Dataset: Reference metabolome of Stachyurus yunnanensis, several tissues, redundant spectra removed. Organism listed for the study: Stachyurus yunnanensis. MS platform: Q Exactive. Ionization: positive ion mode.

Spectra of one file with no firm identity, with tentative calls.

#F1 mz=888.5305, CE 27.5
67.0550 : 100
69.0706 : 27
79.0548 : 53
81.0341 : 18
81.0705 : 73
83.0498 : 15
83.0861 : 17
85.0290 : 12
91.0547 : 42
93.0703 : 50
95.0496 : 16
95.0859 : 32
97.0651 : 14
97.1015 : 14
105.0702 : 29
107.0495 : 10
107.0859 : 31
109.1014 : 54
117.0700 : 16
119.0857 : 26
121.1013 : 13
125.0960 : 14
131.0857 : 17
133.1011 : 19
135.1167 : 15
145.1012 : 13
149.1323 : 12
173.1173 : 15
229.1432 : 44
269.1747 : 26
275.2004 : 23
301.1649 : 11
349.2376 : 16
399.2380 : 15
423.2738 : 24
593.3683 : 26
Small ions: 173.1173 C9H17O3+, 149.1323 C11H17+, 145.1012 C11H13+, 135.1167 C10H15+, 133.1011 C10H13+, 131.0857 C10H11+, 125.0960 C8H13O+, 121.1013 C9H13+, 119.0857 C9H11+, 117.0700 C9H9+, 109.1014 C8H13+, 107.0859 C8H11+, 107.0495 C7H7O+, 105.0702 C8H9+, 97.1015 C7H13+, 97.0651 C6H9O+, 95.0859 C7H11+, 95.0496 C6H7O+, 93.0703 C7H9+, 91.0547 C7H7+, 85.0290 C4H5O2+, 83.0861 C6H11+, 83.0498 C5H7O+, 81.0705 C6H9+, 81.0341 C5H5O+, 79.0548 C6H7+, 69.0706 C5H9+, 67.0550 C5H7+. Often a marker: 91.0547 (benzyl or tropylium); isomers are possible. Formula: undetermined. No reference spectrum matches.

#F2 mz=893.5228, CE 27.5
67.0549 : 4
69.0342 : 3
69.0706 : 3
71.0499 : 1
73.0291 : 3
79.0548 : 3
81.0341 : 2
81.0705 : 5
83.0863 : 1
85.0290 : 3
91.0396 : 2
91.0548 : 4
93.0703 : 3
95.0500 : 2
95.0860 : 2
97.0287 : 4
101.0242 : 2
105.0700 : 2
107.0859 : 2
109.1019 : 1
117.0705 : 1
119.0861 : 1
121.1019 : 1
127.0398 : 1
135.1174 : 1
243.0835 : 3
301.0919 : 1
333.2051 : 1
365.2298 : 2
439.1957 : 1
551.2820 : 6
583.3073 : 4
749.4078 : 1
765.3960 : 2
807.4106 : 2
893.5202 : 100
Likely formula C46H78O15 ([M+Na]+, ion C46H78NaO15+). Confidence 0.76.
Peak formulas, by exact mass: m/z 893.5202 precursor | m/z 749.4078 C38H62NaO13+ | m/z 583.3073 C28H48NaO11+ | m/z 551.2820 C27H44NaO10+ | m/z 365.2298 C19H34NaO5+ | m/z 301.0919 C13H17O8+ | m/z 243.0835 C9H16NaO6+ | m/z 135.1174 C10H15+ | m/z 127.0398 C6H7O3+ | m/z 121.1019 C9H13+ | m/z 119.0861 C9H11+ | m/z 117.0705 C9H9+ | m/z 109.1019 C8H13+ | m/z 107.0859 C8H11+ | m/z 105.0700 C8H9+ | m/z 101.0242 C4H5O3+ | m/z 97.0287 C5H5O2+ | m/z 95.0860 C7H11+ | m/z 95.0500 C6H7O+ | m/z 93.0703 C7H9+ | m/z 91.0548 C7H7+ | m/z 91.0396 C3H7O3+ | m/z 85.0290 C4H5O2+ | m/z 83.0863 C6H11+ | m/z 81.0705 C6H9+ | m/z 81.0341 C5H5O+ | m/z 79.0548 C6H7+ | m/z 73.0291 C3H5O2+ | m/z 71.0499 C4H7O+ | m/z 69.0706 C5H9+ | m/z 69.0342 C4H5O+ | m/z 67.0549 C5H7+

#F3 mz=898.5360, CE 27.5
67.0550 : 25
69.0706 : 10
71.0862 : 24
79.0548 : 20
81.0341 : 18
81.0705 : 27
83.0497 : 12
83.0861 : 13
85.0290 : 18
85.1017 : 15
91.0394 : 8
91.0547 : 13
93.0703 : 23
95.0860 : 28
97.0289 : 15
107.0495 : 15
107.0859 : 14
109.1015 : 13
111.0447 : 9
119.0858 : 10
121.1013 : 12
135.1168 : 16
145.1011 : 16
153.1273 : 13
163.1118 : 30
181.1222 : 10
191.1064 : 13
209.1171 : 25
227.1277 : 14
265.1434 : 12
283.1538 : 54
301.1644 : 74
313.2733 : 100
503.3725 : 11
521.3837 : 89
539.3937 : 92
Tentative composition C43H80NO18+.
Peak formulas, by exact mass: m/z 539.3937 C31H55O7+ | m/z 521.3837 C31H53O6+ | m/z 313.2733 C19H37O3+ | m/z 301.1644 C15H25O6+ | m/z 283.1538 C15H23O5+ | m/z 265.1434 C15H21O4+ | m/z 227.1277 C12H19O4+ | m/z 209.1171 C12H17O3+ | m/z 191.1064 C12H15O2+ | m/z 181.1222 C11H17O2+ | m/z 163.1118 C11H15O+ | m/z 153.1273 C10H17O+ | m/z 145.1011 C11H13+ | m/z 135.1168 C10H15+ | m/z 121.1013 C9H13+ | m/z 119.0858 C9H11+ | m/z 111.0447 C6H7O2+ | m/z 109.1015 C8H13+ | m/z 107.0859 C8H11+ | m/z 107.0495 C7H7O+ | m/z 97.0289 C5H5O2+ | m/z 95.0860 C7H11+ | m/z 93.0703 C7H9+ | m/z 91.0547 C7H7+ | m/z 91.0394 C3H7O3+ | m/z 85.1017 C6H13+ | m/z 85.0290 C4H5O2+ | m/z 83.0861 C6H11+ | m/z 83.0497 C5H7O+ | m/z 81.0705 C6H9+ | m/z 81.0341 C5H5O+ | m/z 79.0548 C6H7+ | m/z 71.0862 C5H11+ | m/z 69.0706 C5H9+ | m/z 67.0550 C5H7+

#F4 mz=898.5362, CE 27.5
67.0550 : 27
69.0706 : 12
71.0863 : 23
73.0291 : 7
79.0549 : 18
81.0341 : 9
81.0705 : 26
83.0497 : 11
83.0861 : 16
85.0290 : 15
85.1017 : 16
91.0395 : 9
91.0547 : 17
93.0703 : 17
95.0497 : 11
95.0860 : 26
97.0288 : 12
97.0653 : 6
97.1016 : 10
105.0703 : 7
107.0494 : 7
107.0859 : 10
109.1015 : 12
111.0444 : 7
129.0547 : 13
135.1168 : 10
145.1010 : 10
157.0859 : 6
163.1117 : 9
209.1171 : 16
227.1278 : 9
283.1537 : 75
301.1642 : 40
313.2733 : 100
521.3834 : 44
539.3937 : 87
Tentative composition C43H80NO18+.
Peak formulas, by exact mass: m/z 539.3937 C31H55O7+ | m/z 521.3834 C31H53O6+ | m/z 313.2733 C19H37O3+ | m/z 301.1642 C15H25O6+ | m/z 283.1537 C15H23O5+ | m/z 227.1278 C12H19O4+ | m/z 209.1171 C12H17O3+ | m/z 163.1117 C11H15O+ | m/z 157.0859 C8H13O3+ | m/z 145.1010 C11H13+ | m/z 135.1168 C10H15+ | m/z 129.0547 C6H9O3+ | m/z 111.0444 C6H7O2+ | m/z 109.1015 C8H13+ | m/z 107.0859 C8H11+ | m/z 107.0494 C7H7O+ | m/z 105.0703 C8H9+ | m/z 97.1016 C7H13+ | m/z 97.0653 C6H9O+ | m/z 97.0288 C5H5O2+ | m/z 95.0860 C7H11+ | m/z 95.0497 C6H7O+ | m/z 93.0703 C7H9+ | m/z 91.0547 C7H7+ | m/z 91.0395 C3H7O3+ | m/z 85.1017 C6H13+ | m/z 85.0290 C4H5O2+ | m/z 83.0861 C6H11+ | m/z 83.0497 C5H7O+ | m/z 81.0705 C6H9+ | m/z 81.0341 C5H5O+ | m/z 79.0549 C6H7+ | m/z 73.0291 C3H5O2+ | m/z 71.0863 C5H11+ | m/z 69.0706 C5H9+ | m/z 67.0550 C5H7+

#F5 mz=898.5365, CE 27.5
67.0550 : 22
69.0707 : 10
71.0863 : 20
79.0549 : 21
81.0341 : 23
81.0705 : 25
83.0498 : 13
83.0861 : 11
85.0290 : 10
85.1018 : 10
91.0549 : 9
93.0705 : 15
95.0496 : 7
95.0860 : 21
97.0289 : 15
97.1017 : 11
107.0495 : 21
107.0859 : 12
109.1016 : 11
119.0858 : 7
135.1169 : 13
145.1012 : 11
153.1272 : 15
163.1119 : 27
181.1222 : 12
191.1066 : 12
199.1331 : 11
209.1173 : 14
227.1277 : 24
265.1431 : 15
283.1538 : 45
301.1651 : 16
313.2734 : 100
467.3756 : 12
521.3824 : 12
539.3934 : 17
Tentative composition C43H80NO18+.
Peak formulas, by exact mass: m/z 539.3934 C31H55O7+ | m/z 521.3824 C31H53O6+ | m/z 313.2734 C19H37O3+ | m/z 301.1651 C15H25O6+ | m/z 283.1538 C15H23O5+ | m/z 265.1431 C15H21O4+ | m/z 227.1277 C12H19O4+ | m/z 209.1173 C12H17O3+ | m/z 199.1331 C11H19O3+ | m/z 191.1066 C12H15O2+ | m/z 181.1222 C11H17O2+ | m/z 163.1119 C11H15O+ | m/z 153.1272 C10H17O+ | m/z 145.1012 C11H13+ | m/z 135.1169 C10H15+ | m/z 119.0858 C9H11+ | m/z 109.1016 C8H13+ | m/z 107.0859 C8H11+ | m/z 107.0495 C7H7O+ | m/z 97.1017 C7H13+ | m/z 97.0289 C5H5O2+ | m/z 95.0860 C7H11+ | m/z 95.0496 C6H7O+ | m/z 93.0705 C7H9+ | m/z 91.0549 C7H7+ | m/z 85.1018 C6H13+ | m/z 85.0290 C4H5O2+ | m/z 83.0861 C6H11+ | m/z 83.0498 C5H7O+ | m/z 81.0705 C6H9+ | m/z 81.0341 C5H5O+ | m/z 79.0549 C6H7+ | m/z 71.0863 C5H11+ | m/z 69.0707 C5H9+ | m/z 67.0550 C5H7+

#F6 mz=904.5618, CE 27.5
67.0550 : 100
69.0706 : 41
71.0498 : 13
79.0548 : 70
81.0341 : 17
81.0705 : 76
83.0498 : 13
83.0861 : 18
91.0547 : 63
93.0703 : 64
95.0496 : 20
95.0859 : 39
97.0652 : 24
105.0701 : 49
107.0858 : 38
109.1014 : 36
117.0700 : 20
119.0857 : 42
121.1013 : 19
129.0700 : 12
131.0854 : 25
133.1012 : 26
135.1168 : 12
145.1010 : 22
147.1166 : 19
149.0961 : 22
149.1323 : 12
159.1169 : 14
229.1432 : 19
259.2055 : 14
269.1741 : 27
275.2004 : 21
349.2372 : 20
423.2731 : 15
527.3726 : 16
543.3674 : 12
Small ions: 159.1169 C12H15+, 149.1323 C11H17+, 149.0961 C10H13O+, 147.1166 C11H15+, 145.1010 C11H13+, 135.1168 C10H15+, 133.1012 C10H13+, 131.0854 C10H11+, 129.0700 C10H9+, 121.1013 C9H13+, 119.0857 C9H11+, 117.0700 C9H9+, 109.1014 C8H13+, 107.0858 C8H11+, 105.0701 C8H9+, 97.0652 C6H9O+, 95.0859 C7H11+, 95.0496 C6H7O+, 93.0703 C7H9+, 91.0547 C7H7+, 83.0861 C6H11+, 83.0498 C5H7O+, 81.0705 C6H9+, 81.0341 C5H5O+, 79.0548 C6H7+, 71.0498 C4H7O+, 69.0706 C5H9+, 67.0550 C5H7+. Often a marker: 91.0547 (benzyl or tropylium); isomers are possible. Formula: undetermined. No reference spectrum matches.

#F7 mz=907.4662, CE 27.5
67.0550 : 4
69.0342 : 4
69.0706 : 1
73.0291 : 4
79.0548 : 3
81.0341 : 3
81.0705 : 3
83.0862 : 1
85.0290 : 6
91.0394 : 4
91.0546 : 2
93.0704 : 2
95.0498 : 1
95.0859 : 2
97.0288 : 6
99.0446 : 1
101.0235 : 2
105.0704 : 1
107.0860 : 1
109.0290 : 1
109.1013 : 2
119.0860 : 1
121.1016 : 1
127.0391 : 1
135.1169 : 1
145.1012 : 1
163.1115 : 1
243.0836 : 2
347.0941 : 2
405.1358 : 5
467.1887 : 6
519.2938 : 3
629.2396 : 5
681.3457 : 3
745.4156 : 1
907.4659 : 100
Likely formula C45H72O17 ([M+Na]+, ion C45H72NaO17+). Confidence 0.85.
Peak formulas, by exact mass: m/z 907.4659 precursor | m/z 681.3457 C33H54NaO13+ | m/z 519.2938 C27H44NaO8+ | m/z 467.1887 C21H32NaO10+ | m/z 405.1358 C15H26NaO11+ | m/z 347.0941 C12H20NaO10+ | m/z 243.0836 C9H16NaO6+ | m/z 163.1115 C11H15O+ | m/z 145.1012 C11H13+ | m/z 135.1169 C10H15+ | m/z 127.0391 C6H7O3+ | m/z 121.1016 C9H13+ | m/z 119.0860 C9H11+ | m/z 109.1013 C8H13+ | m/z 109.0290 C6H5O2+ | m/z 107.0860 C8H11+ | m/z 105.0704 C8H9+ | m/z 101.0235 C4H5O3+ | m/z 99.0446 C5H7O2+ | m/z 97.0288 C5H5O2+ | m/z 95.0859 C7H11+ | m/z 95.0498 C6H7O+ | m/z 93.0704 C7H9+ | m/z 91.0546 C7H7+ | m/z 91.0394 C3H7O3+ | m/z 85.0290 C4H5O2+ | m/z 83.0862 C6H11+ | m/z 81.0705 C6H9+ | m/z 81.0341 C5H5O+ | m/z 79.0548 C6H7+ | m/z 73.0291 C3H5O2+ | m/z 69.0706 C5H9+ | m/z 69.0342 C4H5O+ | m/z 67.0550 C5H7+

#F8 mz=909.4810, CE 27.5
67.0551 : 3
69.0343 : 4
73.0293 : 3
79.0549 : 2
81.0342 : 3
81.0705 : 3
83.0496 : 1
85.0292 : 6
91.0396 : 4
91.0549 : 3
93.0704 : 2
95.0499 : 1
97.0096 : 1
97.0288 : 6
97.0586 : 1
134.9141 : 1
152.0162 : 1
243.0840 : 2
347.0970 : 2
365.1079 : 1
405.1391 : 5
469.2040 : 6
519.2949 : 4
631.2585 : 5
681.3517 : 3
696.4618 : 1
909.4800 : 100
Likely formula C45H74O17 ([M+Na]+, ion C45H74NaO17+). Confidence 0.77.
Peak formulas, by exact mass: m/z 909.4800 precursor | m/z 696.4618 C42H64O8+• | m/z 681.3517 C35H53O13+ | m/z 469.2040 C21H34NaO10+ | m/z 405.1391 C17H25O11+ | m/z 365.1079 C14H21O11+ | m/z 347.0970 C14H19O10+ | m/z 243.0840 C9H16NaO6+ | m/z 97.0288 C5H5O2+ | m/z 95.0499 C6H7O+ | m/z 93.0704 C7H9+ | m/z 91.0549 C7H7+ | m/z 91.0396 C3H7O3+ | m/z 85.0292 C4H5O2+ | m/z 83.0496 C5H7O+ | m/z 81.0705 C6H9+ | m/z 81.0342 C5H5O+ | m/z 79.0549 C6H7+ | m/z 73.0293 C3H5O2+ | m/z 69.0343 C4H5O+ | m/z 67.0551 C5H7+

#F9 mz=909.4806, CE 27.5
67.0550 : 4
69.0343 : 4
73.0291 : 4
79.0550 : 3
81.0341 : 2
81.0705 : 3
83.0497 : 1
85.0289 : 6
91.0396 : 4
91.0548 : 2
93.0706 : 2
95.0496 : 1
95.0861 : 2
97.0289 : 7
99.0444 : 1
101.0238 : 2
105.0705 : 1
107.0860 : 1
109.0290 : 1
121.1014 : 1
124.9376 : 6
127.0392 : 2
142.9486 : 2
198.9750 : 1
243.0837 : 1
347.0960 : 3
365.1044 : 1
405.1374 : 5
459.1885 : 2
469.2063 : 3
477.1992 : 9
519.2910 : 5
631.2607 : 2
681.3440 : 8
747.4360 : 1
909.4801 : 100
Likely formula C45H74O17 ([M+Na]+, ion C45H74NaO17+). Confidence 0.77.
Peak formulas, by exact mass: m/z 909.4801 precursor | m/z 747.4360 C34H67O17+ | m/z 681.3440 C33H54NaO13+ | m/z 631.2607 C29H43O15+ | m/z 477.1992 C21H33O12+ | m/z 459.1885 C21H31O11+ | m/z 405.1374 C15H26NaO11+ | m/z 347.0960 C12H20NaO10+ | m/z 243.0837 C9H16NaO6+ | m/z 127.0392 C6H7O3+ | m/z 121.1014 C9H13+ | m/z 109.0290 C6H5O2+ | m/z 107.0860 C8H11+ | m/z 105.0705 C8H9+ | m/z 101.0238 C4H5O3+ | m/z 99.0444 C5H7O2+ | m/z 97.0289 C5H5O2+ | m/z 95.0861 C7H11+ | m/z 95.0496 C6H7O+ | m/z 93.0706 C7H9+ | m/z 91.0548 C7H7+ | m/z 91.0396 C3H7O3+ | m/z 85.0289 C4H5O2+ | m/z 83.0497 C5H7O+ | m/z 81.0705 C6H9+ | m/z 81.0341 C5H5O+ | m/z 79.0550 C6H7+ | m/z 73.0291 C3H5O2+ | m/z 69.0343 C4H5O+ | m/z 67.0550 C5H7+

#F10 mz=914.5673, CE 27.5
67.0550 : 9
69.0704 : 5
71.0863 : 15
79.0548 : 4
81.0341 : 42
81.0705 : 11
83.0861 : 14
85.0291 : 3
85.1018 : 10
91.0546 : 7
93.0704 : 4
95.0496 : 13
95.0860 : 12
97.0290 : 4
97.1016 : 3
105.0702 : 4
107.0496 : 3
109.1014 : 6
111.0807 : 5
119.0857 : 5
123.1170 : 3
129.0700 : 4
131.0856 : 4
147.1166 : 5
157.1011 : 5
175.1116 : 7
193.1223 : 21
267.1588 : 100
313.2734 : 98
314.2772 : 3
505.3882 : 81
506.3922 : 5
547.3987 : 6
Small ions: 157.1011 C12H13+, 119.0857 C9H11+, 109.1014 C8H13+, 95.0860 C7H11+, 95.0496 C6H7O+, 91.0546 C7H7+, 85.1018 C6H13+, 83.0861 C6H11+, 81.0705 C6H9+, 81.0341 C5H5O+, 71.0863 C5H11+, 69.0704 C5H9+. Formula: undetermined. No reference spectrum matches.

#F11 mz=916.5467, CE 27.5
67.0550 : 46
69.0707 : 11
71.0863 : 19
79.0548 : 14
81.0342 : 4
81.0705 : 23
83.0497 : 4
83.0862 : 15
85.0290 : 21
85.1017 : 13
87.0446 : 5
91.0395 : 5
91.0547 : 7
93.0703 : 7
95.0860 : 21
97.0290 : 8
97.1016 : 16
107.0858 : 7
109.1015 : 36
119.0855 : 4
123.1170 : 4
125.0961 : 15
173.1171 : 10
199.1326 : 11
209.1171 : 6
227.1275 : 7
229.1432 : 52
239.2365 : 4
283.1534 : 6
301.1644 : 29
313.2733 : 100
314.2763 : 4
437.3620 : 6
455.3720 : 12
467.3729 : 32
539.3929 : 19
Small ions: 125.0961 C8H13O+, 109.1015 C8H13+, 107.0858 C8H11+, 97.1016 C7H13+, 97.0290 C5H5O2+, 95.0860 C7H11+, 93.0703 C7H9+, 91.0547 C7H7+, 91.0395 C3H7O3+, 87.0446 C4H7O2+, 85.1017 C6H13+, 85.0290 C4H5O2+, 83.0862 C6H11+, 81.0705 C6H9+, 79.0548 C6H7+, 71.0863 C5H11+. Formula: undetermined. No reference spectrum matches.

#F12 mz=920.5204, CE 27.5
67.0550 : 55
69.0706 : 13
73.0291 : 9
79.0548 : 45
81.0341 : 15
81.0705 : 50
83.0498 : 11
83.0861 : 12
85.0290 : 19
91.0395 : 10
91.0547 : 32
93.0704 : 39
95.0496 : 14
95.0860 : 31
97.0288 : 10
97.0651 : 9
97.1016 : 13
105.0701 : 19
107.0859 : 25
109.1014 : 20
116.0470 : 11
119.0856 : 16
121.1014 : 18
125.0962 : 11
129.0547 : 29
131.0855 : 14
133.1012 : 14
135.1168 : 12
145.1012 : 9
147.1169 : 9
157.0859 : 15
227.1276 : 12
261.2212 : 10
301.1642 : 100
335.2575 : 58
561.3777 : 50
Tentative composition C45H78NO18+. Confidence 0.63.
Peak formulas, by exact mass: m/z 561.3777 C33H53O7+ | m/z 335.2575 C21H35O3+ | m/z 301.1642 C15H25O6+ | m/z 261.2212 C18H29O+ | m/z 227.1276 C12H19O4+ | m/z 157.0859 C8H13O3+ | m/z 147.1169 C11H15+ | m/z 145.1012 C11H13+ | m/z 135.1168 C10H15+ | m/z 133.1012 C10H13+ | m/z 131.0855 C10H11+ | m/z 129.0547 C6H9O3+ | m/z 125.0962 C8H13O+ | m/z 121.1014 C9H13+ | m/z 119.0856 C9H11+ | m/z 109.1014 C8H13+ | m/z 107.0859 C8H11+ | m/z 105.0701 C8H9+ | m/z 97.1016 C7H13+ | m/z 97.0651 C6H9O+ | m/z 97.0288 C5H5O2+ | m/z 95.0860 C7H11+ | m/z 95.0496 C6H7O+ | m/z 93.0704 C7H9+ | m/z 91.0547 C7H7+ | m/z 91.0395 C3H7O3+ | m/z 85.0290 C4H5O2+ | m/z 83.0861 C6H11+ | m/z 83.0498 C5H7O+ | m/z 81.0705 C6H9+ | m/z 81.0341 C5H5O+ | m/z 79.0548 C6H7+ | m/z 73.0291 C3H5O2+ | m/z 69.0706 C5H9+ | m/z 67.0550 C5H7+

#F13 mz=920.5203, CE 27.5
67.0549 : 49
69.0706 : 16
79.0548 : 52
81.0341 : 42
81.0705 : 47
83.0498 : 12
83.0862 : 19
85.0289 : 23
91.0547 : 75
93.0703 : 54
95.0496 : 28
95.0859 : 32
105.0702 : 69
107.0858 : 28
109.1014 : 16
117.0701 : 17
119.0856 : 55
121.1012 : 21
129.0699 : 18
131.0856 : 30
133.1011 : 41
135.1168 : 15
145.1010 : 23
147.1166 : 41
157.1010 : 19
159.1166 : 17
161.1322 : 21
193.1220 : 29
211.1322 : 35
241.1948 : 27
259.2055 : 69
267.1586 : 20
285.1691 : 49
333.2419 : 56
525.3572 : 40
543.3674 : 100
Likely formula C45H74O18 ([M+NH4]+, ion C45H78NO18+). Confidence 0.81.
Peak formulas, by exact mass: m/z 543.3674 C33H51O6+ | m/z 333.2419 C21H33O3+ | m/z 285.1691 C15H25O5+ | m/z 267.1586 C15H23O4+ | m/z 259.2055 C18H27O+ | m/z 241.1948 C18H25+ | m/z 211.1322 C12H19O3+ | m/z 193.1220 C12H17O2+ | m/z 161.1322 C12H17+ | m/z 159.1166 C12H15+ | m/z 157.1010 C12H13+ | m/z 147.1166 C11H15+ | m/z 145.1010 C11H13+ | m/z 135.1168 C10H15+ | m/z 133.1011 C10H13+ | m/z 131.0856 C10H11+ | m/z 129.0699 C10H9+ | m/z 121.1012 C9H13+ | m/z 119.0856 C9H11+ | m/z 117.0701 C9H9+ | m/z 109.1014 C8H13+ | m/z 107.0858 C8H11+ | m/z 105.0702 C8H9+ | m/z 95.0859 C7H11+ | m/z 95.0496 C6H7O+ | m/z 93.0703 C7H9+ | m/z 91.0547 C7H7+ | m/z 85.0289 C4H5O2+ | m/z 83.0862 C6H11+ | m/z 83.0498 C5H7O+ | m/z 81.0705 C6H9+ | m/z 81.0341 C5H5O+ | m/z 79.0548 C6H7+ | m/z 69.0706 C5H9+ | m/z 67.0549 C5H7+

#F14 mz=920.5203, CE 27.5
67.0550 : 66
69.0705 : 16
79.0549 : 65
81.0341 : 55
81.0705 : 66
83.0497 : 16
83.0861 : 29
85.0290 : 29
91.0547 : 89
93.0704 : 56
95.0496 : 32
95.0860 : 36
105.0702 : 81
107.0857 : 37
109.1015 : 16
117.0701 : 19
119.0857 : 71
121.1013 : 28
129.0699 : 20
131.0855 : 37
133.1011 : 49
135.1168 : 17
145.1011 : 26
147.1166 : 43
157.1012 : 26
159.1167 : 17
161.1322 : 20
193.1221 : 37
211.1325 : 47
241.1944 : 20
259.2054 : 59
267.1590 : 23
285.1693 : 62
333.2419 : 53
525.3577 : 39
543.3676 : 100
Likely formula C45H74O18 ([M+NH4]+, ion C45H78NO18+). Confidence 0.81.
Peak formulas, by exact mass: m/z 543.3676 C33H51O6+ | m/z 333.2419 C21H33O3+ | m/z 285.1693 C15H25O5+ | m/z 267.1590 C15H23O4+ | m/z 259.2054 C18H27O+ | m/z 241.1944 C18H25+ | m/z 211.1325 C12H19O3+ | m/z 193.1221 C12H17O2+ | m/z 161.1322 C12H17+ | m/z 159.1167 C12H15+ | m/z 157.1012 C12H13+ | m/z 147.1166 C11H15+ | m/z 145.1011 C11H13+ | m/z 135.1168 C10H15+ | m/z 133.1011 C10H13+ | m/z 131.0855 C10H11+ | m/z 129.0699 C10H9+ | m/z 121.1013 C9H13+ | m/z 119.0857 C9H11+ | m/z 117.0701 C9H9+ | m/z 109.1015 C8H13+ | m/z 107.0857 C8H11+ | m/z 105.0702 C8H9+ | m/z 95.0860 C7H11+ | m/z 95.0496 C6H7O+ | m/z 93.0704 C7H9+ | m/z 91.0547 C7H7+ | m/z 85.0290 C4H5O2+ | m/z 83.0861 C6H11+ | m/z 83.0497 C5H7O+ | m/z 81.0705 C6H9+ | m/z 81.0341 C5H5O+ | m/z 79.0549 C6H7+ | m/z 69.0705 C5H9+ | m/z 67.0550 C5H7+

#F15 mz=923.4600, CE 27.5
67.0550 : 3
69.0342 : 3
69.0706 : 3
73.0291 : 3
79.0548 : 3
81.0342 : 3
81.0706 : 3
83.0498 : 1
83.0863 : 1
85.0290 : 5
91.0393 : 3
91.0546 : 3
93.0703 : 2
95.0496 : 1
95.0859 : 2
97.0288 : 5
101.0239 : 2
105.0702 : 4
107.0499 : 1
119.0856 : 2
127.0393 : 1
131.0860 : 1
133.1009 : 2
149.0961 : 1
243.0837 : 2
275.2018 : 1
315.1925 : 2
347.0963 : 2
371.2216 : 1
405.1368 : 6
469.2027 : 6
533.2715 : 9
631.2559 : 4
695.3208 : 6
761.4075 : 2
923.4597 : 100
Tentative composition C45H72NaO18+. Confidence 0.80.
Peak formulas, by exact mass: m/z 923.4597 precursor | m/z 761.4075 C39H62NaO13+ | m/z 631.2559 C27H44NaO15+ | m/z 533.2715 C27H42NaO9+ | m/z 469.2027 C30H29O5+ | m/z 405.1368 C15H26NaO11+ | m/z 371.2216 C23H31O4+ | m/z 315.1925 C18H28NaO3+ | m/z 275.2018 C18H27O2+ | m/z 243.0837 C9H16NaO6+ | m/z 149.0961 C10H13O+ | m/z 133.1009 C10H13+ | m/z 131.0860 C10H11+ | m/z 127.0393 C6H7O3+ | m/z 119.0856 C9H11+ | m/z 107.0499 C7H7O+ | m/z 105.0702 C8H9+ | m/z 101.0239 C4H5O3+ | m/z 97.0288 C5H5O2+ | m/z 95.0859 C7H11+ | m/z 95.0496 C6H7O+ | m/z 93.0703 C7H9+ | m/z 91.0546 C7H7+ | m/z 91.0393 C3H7O3+ | m/z 85.0290 C4H5O2+ | m/z 83.0863 C6H11+ | m/z 83.0498 C5H7O+ | m/z 81.0706 C6H9+ | m/z 81.0342 C5H5O+ | m/z 79.0548 C6H7+ | m/z 73.0291 C3H5O2+ | m/z 69.0706 C5H9+ | m/z 69.0342 C4H5O+ | m/z 67.0550 C5H7+

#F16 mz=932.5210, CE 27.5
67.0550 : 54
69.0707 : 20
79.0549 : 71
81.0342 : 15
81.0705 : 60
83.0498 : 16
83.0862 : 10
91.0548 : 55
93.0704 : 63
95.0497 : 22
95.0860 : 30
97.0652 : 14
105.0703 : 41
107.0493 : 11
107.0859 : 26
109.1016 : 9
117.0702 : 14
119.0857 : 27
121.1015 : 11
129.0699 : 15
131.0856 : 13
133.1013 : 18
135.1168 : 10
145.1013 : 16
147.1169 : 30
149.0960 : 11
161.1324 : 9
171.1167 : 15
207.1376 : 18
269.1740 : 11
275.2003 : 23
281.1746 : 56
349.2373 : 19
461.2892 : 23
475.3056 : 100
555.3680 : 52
Likely formula C46H74O18 ([M+NH4]+, ion C46H78NO18+). Confidence 0.76.
Peak formulas, by exact mass: m/z 555.3680 C34H51O6+ | m/z 475.3056 C28H43O6+ | m/z 461.2892 C27H41O6+ | m/z 349.2373 C21H33O4+ | m/z 281.1746 C16H25O4+ | m/z 275.2003 C18H27O2+ | m/z 207.1376 C13H19O2+ | m/z 171.1167 C13H15+ | m/z 161.1324 C12H17+ | m/z 149.0960 C10H13O+ | m/z 147.1169 C11H15+ | m/z 145.1013 C11H13+ | m/z 135.1168 C10H15+ | m/z 133.1013 C10H13+ | m/z 131.0856 C10H11+ | m/z 129.0699 C10H9+ | m/z 121.1015 C9H13+ | m/z 119.0857 C9H11+ | m/z 117.0702 C9H9+ | m/z 109.1016 C8H13+ | m/z 107.0859 C8H11+ | m/z 107.0493 C7H7O+ | m/z 105.0703 C8H9+ | m/z 97.0652 C6H9O+ | m/z 95.0860 C7H11+ | m/z 95.0497 C6H7O+ | m/z 93.0704 C7H9+ | m/z 91.0548 C7H7+ | m/z 83.0862 C6H11+ | m/z 83.0498 C5H7O+ | m/z 81.0705 C6H9+ | m/z 81.0342 C5H5O+ | m/z 79.0549 C6H7+ | m/z 69.0707 C5H9+ | m/z 67.0550 C5H7+
